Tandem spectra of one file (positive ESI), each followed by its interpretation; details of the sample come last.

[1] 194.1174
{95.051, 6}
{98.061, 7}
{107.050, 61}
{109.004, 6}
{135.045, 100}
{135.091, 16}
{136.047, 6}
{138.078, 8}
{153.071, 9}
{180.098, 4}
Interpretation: The ion is C11H16NO2+. This scan alone may not settle the call. Retention 6.0 min.

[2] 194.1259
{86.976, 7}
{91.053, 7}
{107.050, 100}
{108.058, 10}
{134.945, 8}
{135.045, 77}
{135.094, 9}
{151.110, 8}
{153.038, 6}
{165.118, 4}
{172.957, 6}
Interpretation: No confident match or formula. Retention 5.8 min.

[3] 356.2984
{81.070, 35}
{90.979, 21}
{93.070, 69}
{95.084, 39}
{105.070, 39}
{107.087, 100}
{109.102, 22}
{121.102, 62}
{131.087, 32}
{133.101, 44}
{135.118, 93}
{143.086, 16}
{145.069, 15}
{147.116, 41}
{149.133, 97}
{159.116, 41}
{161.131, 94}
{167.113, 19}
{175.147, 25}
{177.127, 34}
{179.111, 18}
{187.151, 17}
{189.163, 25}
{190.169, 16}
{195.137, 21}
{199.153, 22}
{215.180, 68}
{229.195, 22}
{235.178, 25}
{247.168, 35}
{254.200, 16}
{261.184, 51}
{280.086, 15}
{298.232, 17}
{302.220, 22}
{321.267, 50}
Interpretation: By mass alone: 149.133 C11H17+, 143.086 C11H11+, 133.101 C10H13+, 121.102 C9H13+, 105.070 C8H9+, 93.070 C7H9+, 81.070 C6H9+. Retention 6.1 min.

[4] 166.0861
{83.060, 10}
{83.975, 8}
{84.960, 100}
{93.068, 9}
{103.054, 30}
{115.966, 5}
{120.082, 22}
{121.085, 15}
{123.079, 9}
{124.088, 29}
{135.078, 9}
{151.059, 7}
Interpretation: Mass differences fit CH2O2 to 120.082. The ion is C9H12NO2+. Much of the strong signal is not assigned to this ion. Retention 5.7 min.

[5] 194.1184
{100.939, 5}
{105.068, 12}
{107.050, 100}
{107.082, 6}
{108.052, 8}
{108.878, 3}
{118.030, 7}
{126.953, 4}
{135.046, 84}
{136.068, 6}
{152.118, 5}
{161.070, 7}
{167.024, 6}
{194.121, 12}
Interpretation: Mass differences fit C3H9N to 135.046. The ion is C11H16NO2+. This scan alone may not settle the call. Confidence 0.97. Retention 5.7 min.
Possible structures for C11H16NO2 [M]+ (probability): 24% (4-carboxyphenyl)methyl-trimethylazanium, C[N+](C)(C)Cc1ccc(C(=O)O)cc1; 76% not listed

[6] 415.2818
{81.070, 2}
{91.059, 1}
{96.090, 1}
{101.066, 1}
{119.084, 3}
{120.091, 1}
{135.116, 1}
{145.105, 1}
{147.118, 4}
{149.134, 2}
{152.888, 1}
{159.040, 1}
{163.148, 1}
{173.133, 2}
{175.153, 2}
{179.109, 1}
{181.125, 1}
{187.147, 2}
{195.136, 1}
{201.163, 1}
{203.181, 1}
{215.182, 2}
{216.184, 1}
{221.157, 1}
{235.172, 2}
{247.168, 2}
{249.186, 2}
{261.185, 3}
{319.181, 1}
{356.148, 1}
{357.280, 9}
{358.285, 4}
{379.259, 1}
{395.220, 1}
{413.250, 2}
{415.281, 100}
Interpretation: Tentatively Deoxycholic acid, CC(CCC(=O)O)C1CCC2C3CCC4CC(O)CCC4(C)C3CC(O)C12C or a related isomer (C24H40O4, [M+Na]+). Likely class: Steroids and steroid derivatives. Confidence 0.56. Retention 5.9 min.
Possible structures for C24H40O4 [M+Na]+ (probability): 7% Deoxycholic acid, CC(CCC(=O)O)C1CCC2C3CCC4CC(O)CCC4(C)C3CC(O)C12C; 4% 1beta,3alpha-Dihydroxy-5beta-cholan-24-oic Acid, CC(CCC(=O)O)C1CCC2C3CCC4CC(O)CC(O)C4(C)C3CCC12C; 4% ChenoDeoxyCholic acid, CC(CCC(=O)O)C1CCC2C3C(O)CC4CC(O)CCC4(C)C3CCC12C; 3% Avideoxycholic acid, CC(CCC(=O)O)C1C(O)CC2C3CCC4CC(O)CCC4(C)C3CCC21C; 3% Hyodeoxycholic acid, CC(CCC(=O)O)C1CCC2C3CC(O)C4CC(O)CCC4(C)C3CCC12C; 79% not listed

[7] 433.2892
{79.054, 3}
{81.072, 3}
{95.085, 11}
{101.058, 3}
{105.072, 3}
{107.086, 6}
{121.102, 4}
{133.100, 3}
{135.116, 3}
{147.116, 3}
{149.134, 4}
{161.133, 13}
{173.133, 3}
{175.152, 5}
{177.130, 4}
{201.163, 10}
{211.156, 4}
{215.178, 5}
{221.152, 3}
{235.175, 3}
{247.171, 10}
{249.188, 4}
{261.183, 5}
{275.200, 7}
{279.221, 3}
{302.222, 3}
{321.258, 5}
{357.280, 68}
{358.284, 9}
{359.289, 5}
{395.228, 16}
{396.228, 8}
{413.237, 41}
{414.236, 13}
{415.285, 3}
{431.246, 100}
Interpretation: By mass alone: 107.086 C8H11+, 95.085 C7H11+. Retention 6.0 min.

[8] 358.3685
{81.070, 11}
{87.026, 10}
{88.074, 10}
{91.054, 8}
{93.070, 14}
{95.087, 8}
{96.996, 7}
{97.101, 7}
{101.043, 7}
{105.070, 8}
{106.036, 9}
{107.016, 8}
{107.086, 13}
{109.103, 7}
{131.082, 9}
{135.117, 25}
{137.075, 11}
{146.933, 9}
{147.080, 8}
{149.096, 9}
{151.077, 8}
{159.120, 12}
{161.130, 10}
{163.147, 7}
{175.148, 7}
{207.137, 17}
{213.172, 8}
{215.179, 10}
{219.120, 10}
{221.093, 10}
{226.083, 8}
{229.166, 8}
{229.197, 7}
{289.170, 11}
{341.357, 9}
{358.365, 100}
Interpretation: Ion formula probably C22H48NO2+. Retention 6.3 min.

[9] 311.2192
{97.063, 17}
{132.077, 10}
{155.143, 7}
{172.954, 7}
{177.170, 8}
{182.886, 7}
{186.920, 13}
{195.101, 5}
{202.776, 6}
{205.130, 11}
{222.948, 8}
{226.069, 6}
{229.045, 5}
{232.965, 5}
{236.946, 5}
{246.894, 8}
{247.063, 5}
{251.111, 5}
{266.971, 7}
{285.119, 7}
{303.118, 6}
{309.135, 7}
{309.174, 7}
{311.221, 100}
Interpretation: Ion formula probably C16H32NaO4+. Another ion of the same compound would help confirm this. Retention 5.2 min.

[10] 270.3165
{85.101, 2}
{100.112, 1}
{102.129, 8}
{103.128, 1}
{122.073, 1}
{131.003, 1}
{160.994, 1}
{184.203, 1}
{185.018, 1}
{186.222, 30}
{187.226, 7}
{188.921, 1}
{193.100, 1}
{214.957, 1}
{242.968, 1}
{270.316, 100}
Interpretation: The ion is C18H40N+. Likely class: Organonitrogen compounds. This scan alone may not settle the call. Confidence 0.97. Retention 5.4 min.

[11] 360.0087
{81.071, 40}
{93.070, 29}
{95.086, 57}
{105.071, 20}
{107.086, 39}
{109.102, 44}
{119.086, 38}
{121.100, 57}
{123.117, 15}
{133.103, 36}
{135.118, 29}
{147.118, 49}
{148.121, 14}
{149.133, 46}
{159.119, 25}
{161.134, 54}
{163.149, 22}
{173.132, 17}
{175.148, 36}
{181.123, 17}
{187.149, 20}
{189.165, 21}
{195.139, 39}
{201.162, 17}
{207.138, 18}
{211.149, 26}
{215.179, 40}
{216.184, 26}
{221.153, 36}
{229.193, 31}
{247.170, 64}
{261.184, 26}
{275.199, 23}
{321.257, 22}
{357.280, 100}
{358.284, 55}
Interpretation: By mass alone: 149.133 C11H17+, 121.100 C9H13+, 119.086 C9H11+, 109.102 C8H13+, 107.086 C8H11+, 95.086 C7H11+, 93.070 C7H9+, 81.071 C6H9+. Retention 6.0 min.

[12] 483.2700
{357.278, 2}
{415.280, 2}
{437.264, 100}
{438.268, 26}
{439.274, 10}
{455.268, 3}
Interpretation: Mass differences fit CH2O2 to 437.264. Tentative formulas, best first: C28H39N2O3S+ (score 0.12, explains 60%). Retention 6.0 min.

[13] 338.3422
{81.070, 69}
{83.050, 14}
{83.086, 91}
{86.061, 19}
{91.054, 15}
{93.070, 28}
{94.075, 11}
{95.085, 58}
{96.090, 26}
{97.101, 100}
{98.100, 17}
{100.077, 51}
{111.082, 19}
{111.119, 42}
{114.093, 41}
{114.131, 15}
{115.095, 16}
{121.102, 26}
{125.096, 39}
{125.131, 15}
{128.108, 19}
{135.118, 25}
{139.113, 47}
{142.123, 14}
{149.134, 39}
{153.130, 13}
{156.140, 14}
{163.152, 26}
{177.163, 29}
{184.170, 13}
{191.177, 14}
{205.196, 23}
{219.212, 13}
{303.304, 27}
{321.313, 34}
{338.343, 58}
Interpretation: Mass differences fit H2O + NH3 to 303.304. Tentatively the lipid FA 22:1 amide (C22H43NO, [M+H]+). This scan alone may not settle the call. Confidence 0.61. Retention 6.4 min.

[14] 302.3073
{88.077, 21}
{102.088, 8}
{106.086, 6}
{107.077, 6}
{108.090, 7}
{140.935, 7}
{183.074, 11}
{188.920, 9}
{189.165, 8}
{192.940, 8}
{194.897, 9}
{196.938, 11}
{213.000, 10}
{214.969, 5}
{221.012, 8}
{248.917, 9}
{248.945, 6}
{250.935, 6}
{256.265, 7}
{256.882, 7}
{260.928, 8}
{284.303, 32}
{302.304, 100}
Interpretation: Mass differences fit C2H6O to 256.265. The ion is C18H40NO2+. This scan alone may not settle the call. Retention 5.1 min.

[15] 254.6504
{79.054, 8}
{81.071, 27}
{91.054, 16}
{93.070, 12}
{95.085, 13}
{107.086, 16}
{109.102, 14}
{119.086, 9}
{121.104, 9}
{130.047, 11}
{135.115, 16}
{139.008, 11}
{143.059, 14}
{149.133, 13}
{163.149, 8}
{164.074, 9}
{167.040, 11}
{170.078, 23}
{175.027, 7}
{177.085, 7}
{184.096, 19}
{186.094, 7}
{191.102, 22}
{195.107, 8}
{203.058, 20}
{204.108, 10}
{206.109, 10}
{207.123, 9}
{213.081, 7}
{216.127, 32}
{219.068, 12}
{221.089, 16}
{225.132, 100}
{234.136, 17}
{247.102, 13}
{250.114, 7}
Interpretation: Unknown. Retention 6.0 min.

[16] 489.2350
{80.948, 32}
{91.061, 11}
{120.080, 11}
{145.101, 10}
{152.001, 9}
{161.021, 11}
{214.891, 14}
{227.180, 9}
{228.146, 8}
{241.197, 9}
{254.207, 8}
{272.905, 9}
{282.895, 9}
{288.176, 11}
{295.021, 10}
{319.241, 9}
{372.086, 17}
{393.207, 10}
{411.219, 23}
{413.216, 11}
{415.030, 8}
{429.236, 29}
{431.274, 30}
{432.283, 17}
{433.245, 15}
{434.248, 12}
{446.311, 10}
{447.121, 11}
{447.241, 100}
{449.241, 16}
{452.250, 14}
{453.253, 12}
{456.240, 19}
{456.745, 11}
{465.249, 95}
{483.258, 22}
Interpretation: By mass alone: 145.101 C11H13+, 120.080 C8H10N+. Retention 5.0 min.

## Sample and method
Source: Cutibacterium acnes
Instrument: maXis
Preparation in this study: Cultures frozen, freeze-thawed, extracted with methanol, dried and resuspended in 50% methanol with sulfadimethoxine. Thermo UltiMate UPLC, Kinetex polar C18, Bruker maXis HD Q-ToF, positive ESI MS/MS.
Strain: Propionibacterium acnes HL005PA1
Extract: methanol
Medium: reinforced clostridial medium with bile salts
Time: 72 h anaerobic incubation
Material: bacterial culture
Method: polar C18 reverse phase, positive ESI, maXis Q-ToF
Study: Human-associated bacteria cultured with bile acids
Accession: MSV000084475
